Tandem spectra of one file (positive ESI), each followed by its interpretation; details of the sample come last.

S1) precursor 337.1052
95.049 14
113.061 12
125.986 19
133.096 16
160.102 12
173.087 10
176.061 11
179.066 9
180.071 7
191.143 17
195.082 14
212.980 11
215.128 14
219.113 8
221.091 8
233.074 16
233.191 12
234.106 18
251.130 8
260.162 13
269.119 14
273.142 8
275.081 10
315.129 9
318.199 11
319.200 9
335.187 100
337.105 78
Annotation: Ion formula probably C18H18NaO5+. Another ion of the same compound would help confirm this. It comes off at 204 s.

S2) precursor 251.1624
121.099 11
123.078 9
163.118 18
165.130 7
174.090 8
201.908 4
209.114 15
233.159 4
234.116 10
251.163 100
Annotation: Ion formula C15H23O3+; adduct and structure open. This scan alone may not settle the call. It comes off at 202 s.

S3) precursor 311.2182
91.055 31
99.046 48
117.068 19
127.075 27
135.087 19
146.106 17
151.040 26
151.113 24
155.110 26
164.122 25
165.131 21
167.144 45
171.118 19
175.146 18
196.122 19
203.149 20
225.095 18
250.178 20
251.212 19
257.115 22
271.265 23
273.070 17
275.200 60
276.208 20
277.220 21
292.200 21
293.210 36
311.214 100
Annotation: Low-mass fragments fit 167.144 C11H19O+, 151.113 C10H15O+, 91.055 C7H7+. It comes off at 207 s.

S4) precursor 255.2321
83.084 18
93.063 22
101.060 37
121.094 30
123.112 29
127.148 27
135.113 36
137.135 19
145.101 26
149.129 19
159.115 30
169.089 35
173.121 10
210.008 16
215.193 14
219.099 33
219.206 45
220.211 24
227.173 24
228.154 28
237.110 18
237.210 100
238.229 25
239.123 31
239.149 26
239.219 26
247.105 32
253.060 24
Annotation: Ion formula probably C16H31O2+. Much of the strong signal is not assigned to this ion. It comes off at 189 s.

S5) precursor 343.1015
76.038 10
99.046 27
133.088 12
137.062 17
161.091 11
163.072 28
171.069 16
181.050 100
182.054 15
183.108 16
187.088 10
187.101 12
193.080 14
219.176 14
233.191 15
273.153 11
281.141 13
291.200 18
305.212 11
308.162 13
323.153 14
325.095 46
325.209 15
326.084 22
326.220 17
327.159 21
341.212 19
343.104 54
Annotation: Ion formula C15H19O9+; adduct and structure open. This scan alone may not settle the call. Much of the strong signal is not assigned to this ion. It comes off at 195 s.

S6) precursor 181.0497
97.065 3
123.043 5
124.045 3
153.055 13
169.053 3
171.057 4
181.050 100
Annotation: Likely formula C9H8O4 ([M+H]+, ion C9H9O4+). Confidence 0.83. It comes off at 195 s.
Peaks:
- 97.065 C6H9O+ (loss of C3O3)
- 153.055 C8H9O3+ (loss of CO)
- 181.050 precursor
Ranked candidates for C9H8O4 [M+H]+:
- COc1cc(C=O)cc2c1OCO2: 0.43
- 3-hydroxy-7-methyl-4,5-dihydro-1-benzofuran-2,6-dione, CC1=C2OC(=O)C(O)=C2CCC1=O: 0.04
- 6-hydroxy-4-methoxy-3H-1-benzofuran-2-one, COc1cc(O)cc2c1CC(=O)O2: 0.03
- not listed: 0.50

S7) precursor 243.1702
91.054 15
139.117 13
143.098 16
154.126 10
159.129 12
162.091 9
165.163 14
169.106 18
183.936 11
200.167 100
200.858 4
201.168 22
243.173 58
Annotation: Low-mass fragments fit 165.163 C12H21+, 91.054 C7H7+. It comes off at 214 s.

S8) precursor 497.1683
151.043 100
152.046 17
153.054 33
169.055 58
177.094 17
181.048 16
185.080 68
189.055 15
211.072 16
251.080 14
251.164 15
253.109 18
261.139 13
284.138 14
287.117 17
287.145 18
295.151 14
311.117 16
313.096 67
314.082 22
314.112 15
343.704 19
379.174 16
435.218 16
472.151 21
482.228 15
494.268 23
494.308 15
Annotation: Ion formula C23H29O12+; adduct and structure open. This scan alone may not settle the call. Much of the strong signal is not assigned to this ion. It comes off at 200 s.

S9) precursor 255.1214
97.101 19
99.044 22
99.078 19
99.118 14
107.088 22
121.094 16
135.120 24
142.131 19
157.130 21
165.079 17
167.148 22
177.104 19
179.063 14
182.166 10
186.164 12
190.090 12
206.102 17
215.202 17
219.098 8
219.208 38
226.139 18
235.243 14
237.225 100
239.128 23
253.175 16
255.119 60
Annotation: Ion formula C11H20NaO5+; adduct and structure open. Another ion of the same compound would help confirm this. Much of the strong signal is not assigned to this ion. It comes off at 194 s.

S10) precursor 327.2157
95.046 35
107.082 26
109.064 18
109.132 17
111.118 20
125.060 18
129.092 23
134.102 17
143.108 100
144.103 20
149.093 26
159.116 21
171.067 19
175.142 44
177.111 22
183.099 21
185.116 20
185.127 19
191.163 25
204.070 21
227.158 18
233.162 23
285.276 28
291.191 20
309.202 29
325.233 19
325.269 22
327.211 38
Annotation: Ion formula probably C18H31O5+. This scan alone may not settle the call. Much of the strong signal is not assigned to this ion. It comes off at 201 s.

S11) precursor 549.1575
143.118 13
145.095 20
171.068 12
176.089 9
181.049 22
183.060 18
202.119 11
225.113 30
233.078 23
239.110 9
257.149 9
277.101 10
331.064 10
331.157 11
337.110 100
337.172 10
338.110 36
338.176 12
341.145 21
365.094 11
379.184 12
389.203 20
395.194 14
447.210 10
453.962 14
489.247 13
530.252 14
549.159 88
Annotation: Ion formula probably C24H30NaO13+. This scan alone may not settle the call. Confidence 0.81. It comes off at 198 s.
Peaks:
- 181.049 C9H9O4+
- 225.113 C12H17O4+
- 233.078 C11H14NaO4+
- 257.149 C15H22NaO2+
- 277.101 C22H13+
- 341.145 C13H25O10+

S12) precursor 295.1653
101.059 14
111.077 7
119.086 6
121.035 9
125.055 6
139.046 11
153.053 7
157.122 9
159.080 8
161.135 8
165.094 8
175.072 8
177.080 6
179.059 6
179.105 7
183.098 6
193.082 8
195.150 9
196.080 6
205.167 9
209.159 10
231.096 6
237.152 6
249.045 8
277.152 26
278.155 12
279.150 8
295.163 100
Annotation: Ion formula probably C15H23N2O4+. This scan alone may not settle the call. It comes off at 191 s.

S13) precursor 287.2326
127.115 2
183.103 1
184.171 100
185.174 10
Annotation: Ion formula probably C15H31N2O3+. This scan alone may not settle the call. It comes off at 194 s.

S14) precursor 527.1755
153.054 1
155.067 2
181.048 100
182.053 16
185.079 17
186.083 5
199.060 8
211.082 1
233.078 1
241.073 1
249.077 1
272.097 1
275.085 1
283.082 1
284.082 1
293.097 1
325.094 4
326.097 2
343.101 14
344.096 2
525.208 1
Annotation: [M+H]+ of C24H30O13; a weak lead is COc1cc(C(=O)OCC2OC(Oc3cc(OC)c(OC)c(OC)c3)C(O)C(O)C2O)cc(OC)c1O or something close to it. Likely class: Tannins. Confidence 0.53. It comes off at 197 s.
Peaks:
- 181.048 C9H9O4+
- 185.079 C9H13O4+
- 199.060 C9H11O5+
- 343.101 C15H19O9+ (loss of C9H12O4)
Ranked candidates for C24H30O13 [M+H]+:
- COc1cc(C(=O)OCC2OC(Oc3cc(OC)c(OC)c(OC)c3)C(O)C(O)C2O)cc(OC)c1O: 0.12
- COc1cc(OC)c(OC2OC(COC(=O)c3cc(OC)c(O)c(OC)c3)C(O)C(O)C2O)c(OC)c1 (in silico): 0.04
- not listed: 0.84

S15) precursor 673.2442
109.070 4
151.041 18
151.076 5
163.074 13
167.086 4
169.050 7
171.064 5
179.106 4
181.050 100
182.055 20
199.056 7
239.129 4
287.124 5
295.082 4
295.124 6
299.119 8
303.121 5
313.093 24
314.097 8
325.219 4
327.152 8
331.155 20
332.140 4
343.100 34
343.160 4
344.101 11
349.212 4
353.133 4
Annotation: Likely formula C34H40O14 ([M+H]+, ion C34H41O14+). Confidence 0.88. It comes off at 210 s.
Peaks:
- 151.076 C9H11O2+
- 169.050 C8H9O4+
- 171.064 C8H11O4+
- 181.050 C9H9O4+
- 303.121 C17H19O5+
- 313.093 C14H17O8+
- 331.155 C19H23O5+
- 343.100 C15H19O9+
- 353.133 C28H17+

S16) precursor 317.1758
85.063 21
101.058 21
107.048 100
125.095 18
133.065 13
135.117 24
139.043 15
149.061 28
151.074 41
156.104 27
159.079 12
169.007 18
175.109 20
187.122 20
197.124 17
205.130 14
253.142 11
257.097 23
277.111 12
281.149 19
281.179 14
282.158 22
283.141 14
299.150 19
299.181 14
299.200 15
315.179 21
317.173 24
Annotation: Ion formula C19H25O4+; adduct and structure open. This scan alone may not settle the call. Much of the strong signal is not assigned to this ion. It comes off at 209 s.

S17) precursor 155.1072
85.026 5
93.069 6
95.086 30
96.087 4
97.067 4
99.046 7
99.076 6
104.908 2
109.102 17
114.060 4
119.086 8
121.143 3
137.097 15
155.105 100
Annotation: Likely formula C9H14O2 ([M+H]+, ion C9H15O2+). Confidence 0.88. It comes off at 214 s.
Peaks:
- 93.069 C7H9+ (loss of C2H6O2)
- 95.086 C7H11+ (loss of C2H4O2)
- 109.102 C8H13+ (loss of CH2O2)
- 119.086 C9H11+ (loss of 2 H2O)
- 137.097 C9H13O+ (loss of H2O)
- 155.105 precursor
Ranked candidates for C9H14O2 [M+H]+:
- 5-pent-1-enyloxolan-2-one, CCCC=CC1CCC(=O)O1: 0.13
- 5-(3-methylbut-1-enyl)oxolan-2-one, CC(C)C=CC1CCC(=O)O1: 0.04
- not listed: 0.83

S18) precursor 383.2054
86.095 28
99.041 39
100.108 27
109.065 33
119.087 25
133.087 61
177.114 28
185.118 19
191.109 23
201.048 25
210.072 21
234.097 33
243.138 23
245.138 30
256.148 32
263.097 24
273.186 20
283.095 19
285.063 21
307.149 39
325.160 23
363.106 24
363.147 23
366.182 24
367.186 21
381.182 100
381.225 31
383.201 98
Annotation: Low-mass fragments fit 86.095 C5H12N+. It comes off at 190 s.

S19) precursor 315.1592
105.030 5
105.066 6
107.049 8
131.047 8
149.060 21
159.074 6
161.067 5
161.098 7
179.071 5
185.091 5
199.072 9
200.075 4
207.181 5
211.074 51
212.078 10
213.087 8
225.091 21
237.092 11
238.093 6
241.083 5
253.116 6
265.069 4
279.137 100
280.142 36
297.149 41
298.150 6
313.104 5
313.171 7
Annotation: [M+H]+ of C19H22O4; a weak lead is Oc1ccc2cc1Oc1ccc(cc1)CCC(O)CC(O)CC2 or something close to it. Confidence 0.50. It comes off at 206 s.
Peaks:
- 107.049 C7H7O+
- 149.060 C9H9O2+ (loss of C10H14O2)
- 179.071 C10H11O3+ (loss of C9H12O)
- 211.074 C14H11O2+ (loss of C5H12O2)
- 225.091 C15H13O2+ (loss of C4H10O2)
- 237.092 C16H13O2+ (loss of C3H10O2)
- 279.137 C19H19O2+ (loss of 2 H2O)
- 297.149 C19H21O3+ (loss of H2O)
Ranked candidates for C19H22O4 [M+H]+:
- Oc1ccc2cc1Oc1ccc(cc1)CCC(O)CC(O)CC2: 0.26
- Oc1ccc2cc1Oc1ccc(cc1)CCCCC(O)C(O)C2 (in silico): 0.04
- Oc1ccc2cc1Oc1ccc(cc1)C(O)CCCC(O)CC2: 0.04
- Oc1ccc2cc1Oc1ccc(cc1)C(O)CC(O)CCCC2: 0.03
- not listed: 0.63

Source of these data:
Organism: Homo sapiens
Acquired on: maXis
Preparation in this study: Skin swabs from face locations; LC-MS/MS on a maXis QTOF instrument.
Time: day 14, 24 hours after use
Treatment: Colgate facial cleanser
Material: facial skin swab
Dataset: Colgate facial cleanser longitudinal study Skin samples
